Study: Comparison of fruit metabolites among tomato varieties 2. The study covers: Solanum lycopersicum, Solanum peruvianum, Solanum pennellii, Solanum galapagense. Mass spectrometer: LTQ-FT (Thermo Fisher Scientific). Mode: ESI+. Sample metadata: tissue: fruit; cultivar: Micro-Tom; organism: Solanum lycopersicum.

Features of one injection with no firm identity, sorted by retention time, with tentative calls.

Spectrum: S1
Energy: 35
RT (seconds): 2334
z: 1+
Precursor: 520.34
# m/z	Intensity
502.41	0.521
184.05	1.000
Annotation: Best ion formula, uncertain: C26H51NO7P+. This scan alone may not settle the call.

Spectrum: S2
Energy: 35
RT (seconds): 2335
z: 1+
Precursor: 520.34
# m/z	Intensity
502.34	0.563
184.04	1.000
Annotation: C26H51NO7P+; most likely C26H50NO7P as [M+H]+. No structure assigned. This scan alone may not settle the call. (p = 0.73)

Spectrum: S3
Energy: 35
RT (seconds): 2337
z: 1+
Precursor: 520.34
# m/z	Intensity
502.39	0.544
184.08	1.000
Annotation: A weak lead: LPC 18:2, C26H50NO7P, [M+H]+. This scan alone may not settle the call. (p = 0.67)

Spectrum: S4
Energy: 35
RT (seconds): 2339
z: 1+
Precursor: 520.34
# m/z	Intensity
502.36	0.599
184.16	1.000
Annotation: Best ion formula, uncertain: C26H51NO7P+. This scan alone may not settle the call.

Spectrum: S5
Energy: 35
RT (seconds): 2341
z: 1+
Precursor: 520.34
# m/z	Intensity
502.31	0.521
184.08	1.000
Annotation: Best ion formula, uncertain: C26H51NO7P+. This scan alone may not settle the call.

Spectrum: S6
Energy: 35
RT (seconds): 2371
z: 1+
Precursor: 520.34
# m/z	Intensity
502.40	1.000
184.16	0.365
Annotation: Best ion formula, uncertain: C26H51NO7P+. This scan alone may not settle the call.

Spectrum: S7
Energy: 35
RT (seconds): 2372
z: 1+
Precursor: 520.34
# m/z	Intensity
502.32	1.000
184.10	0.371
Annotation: Best ion formula, uncertain: C26H51NO7P+. This scan alone may not settle the call.

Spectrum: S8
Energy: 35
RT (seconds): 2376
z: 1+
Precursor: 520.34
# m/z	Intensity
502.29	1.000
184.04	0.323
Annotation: Best ion formula, uncertain: C26H51NO7P+. This scan alone may not settle the call.

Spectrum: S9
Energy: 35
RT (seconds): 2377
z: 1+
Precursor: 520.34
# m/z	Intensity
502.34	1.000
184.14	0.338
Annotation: Best ion formula, uncertain: C26H51NO7P+. This scan alone may not settle the call.

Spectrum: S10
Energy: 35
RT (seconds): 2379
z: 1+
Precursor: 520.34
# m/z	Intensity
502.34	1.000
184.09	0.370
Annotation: Best ion formula, uncertain: C26H51NO7P+. This scan alone may not settle the call.

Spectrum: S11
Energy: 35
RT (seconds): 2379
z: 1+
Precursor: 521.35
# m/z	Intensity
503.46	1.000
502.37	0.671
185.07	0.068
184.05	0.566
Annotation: Best ion formula, uncertain: C26H51NO7P+. What was isolated is the M+1 isotope of that ion.

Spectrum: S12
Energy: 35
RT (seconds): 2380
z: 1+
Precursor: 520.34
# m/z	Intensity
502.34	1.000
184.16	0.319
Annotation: Best ion formula, uncertain: C26H51NO7P+. This scan alone may not settle the call.

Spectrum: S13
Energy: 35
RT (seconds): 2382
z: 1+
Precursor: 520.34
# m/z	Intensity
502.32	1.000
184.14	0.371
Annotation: Best ion formula, uncertain: C26H51NO7P+. This scan alone may not settle the call.

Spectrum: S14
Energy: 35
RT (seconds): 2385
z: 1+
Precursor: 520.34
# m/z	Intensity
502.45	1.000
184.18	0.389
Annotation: Best ion formula, uncertain: C26H51NO7P+. This scan alone may not settle the call.

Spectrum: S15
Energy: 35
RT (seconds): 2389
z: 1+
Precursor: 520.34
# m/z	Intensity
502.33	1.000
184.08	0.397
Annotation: Best ion formula, uncertain: C26H51NO7P+. This scan alone may not settle the call. (p = 0.70)

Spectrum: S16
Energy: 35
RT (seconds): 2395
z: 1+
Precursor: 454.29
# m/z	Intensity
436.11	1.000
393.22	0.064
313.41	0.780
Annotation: Best ion formula, uncertain: C21H45NO7P+. This scan alone may not settle the call.

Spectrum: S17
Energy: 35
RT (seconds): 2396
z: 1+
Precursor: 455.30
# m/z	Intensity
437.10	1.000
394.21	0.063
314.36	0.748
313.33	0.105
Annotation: Best ion formula, uncertain: C21H45NO7P+. What was isolated is the M+1 isotope of that ion.

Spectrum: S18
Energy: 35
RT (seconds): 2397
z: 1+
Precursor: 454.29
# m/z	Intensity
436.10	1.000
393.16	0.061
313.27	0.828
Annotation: Best ion formula, uncertain: C21H45NO7P+. This scan alone may not settle the call.

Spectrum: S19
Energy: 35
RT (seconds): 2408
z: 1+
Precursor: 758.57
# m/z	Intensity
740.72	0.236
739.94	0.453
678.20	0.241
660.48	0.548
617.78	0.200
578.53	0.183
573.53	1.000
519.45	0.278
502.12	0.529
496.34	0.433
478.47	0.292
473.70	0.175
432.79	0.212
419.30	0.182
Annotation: Best ion formula, uncertain: C42H81NO8P+. (p = 0.55)

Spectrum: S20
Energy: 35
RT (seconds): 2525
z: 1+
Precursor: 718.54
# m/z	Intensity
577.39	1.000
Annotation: Best ion formula, uncertain: C39H77NO8P+. This scan alone may not settle the call. (p = 0.81)

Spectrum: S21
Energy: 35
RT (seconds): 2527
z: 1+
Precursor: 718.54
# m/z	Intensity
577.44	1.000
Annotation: Best ion formula, uncertain: C39H77NO8P+. This scan alone may not settle the call.

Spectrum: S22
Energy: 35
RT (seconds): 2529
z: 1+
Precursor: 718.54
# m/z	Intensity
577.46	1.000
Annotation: Best ion formula, uncertain: C39H77NO8P+. This scan alone may not settle the call. (p = 0.81)

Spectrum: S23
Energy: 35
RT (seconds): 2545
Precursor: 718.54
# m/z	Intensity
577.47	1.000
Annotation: Best ion formula, uncertain: C39H77NO8P+. (p = 0.56)

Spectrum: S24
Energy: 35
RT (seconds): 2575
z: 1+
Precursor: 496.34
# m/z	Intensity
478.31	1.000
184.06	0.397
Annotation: Best ion formula, uncertain: C24H51NO7P+. Likely class: Glycerophospholipids. This scan alone may not settle the call. (p = 0.85)

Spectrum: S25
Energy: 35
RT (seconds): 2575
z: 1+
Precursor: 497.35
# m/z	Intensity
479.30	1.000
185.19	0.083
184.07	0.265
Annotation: Best ion formula, uncertain: C24H51NO7P+. What was isolated is the M+1 isotope of that ion.

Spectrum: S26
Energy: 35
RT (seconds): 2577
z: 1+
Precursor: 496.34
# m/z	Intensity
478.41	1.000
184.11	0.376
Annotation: Best ion formula, uncertain: C24H51NO7P+. This scan alone may not settle the call.

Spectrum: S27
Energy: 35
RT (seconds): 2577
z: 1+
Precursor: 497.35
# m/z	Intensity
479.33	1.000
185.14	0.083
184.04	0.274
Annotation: Best ion formula, uncertain: C24H51NO7P+. What was isolated is the M+1 isotope of that ion.

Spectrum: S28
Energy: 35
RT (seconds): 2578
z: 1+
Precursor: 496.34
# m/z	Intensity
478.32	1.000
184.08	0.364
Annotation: Best ion formula, uncertain: C24H51NO7P+. This scan alone may not settle the call. (p = 0.85)

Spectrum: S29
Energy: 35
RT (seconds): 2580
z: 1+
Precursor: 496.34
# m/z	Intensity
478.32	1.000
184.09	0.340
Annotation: Best ion formula, uncertain: C24H51NO7P+. This scan alone may not settle the call.
